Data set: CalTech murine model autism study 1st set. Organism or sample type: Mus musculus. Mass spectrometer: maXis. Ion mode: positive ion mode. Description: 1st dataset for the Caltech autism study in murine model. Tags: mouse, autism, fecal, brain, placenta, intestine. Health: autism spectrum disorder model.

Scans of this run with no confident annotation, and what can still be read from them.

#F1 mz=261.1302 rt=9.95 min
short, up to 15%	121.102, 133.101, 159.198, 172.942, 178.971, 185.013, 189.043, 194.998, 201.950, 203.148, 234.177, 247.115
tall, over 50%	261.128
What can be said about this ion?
Tentative composition C16H21OS+. May be an in-source fragment.

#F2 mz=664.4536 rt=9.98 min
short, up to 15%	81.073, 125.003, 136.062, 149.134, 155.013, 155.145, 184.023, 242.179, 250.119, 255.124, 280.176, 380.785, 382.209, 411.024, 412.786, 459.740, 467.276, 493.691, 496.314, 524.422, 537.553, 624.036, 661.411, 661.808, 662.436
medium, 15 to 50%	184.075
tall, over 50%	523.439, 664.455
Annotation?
Fragments: 524.422 C31H59NO3P+, 467.276 C22H44O8P+, 184.075 C12H10NO+. Tentative composition C34H67NO9P+.

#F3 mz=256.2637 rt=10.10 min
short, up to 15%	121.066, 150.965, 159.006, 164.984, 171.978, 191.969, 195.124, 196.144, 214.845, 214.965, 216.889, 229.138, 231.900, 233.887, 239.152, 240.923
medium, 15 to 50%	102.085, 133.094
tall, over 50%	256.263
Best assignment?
Tentative composition C16H34NO+. A better scan would help confirm this.
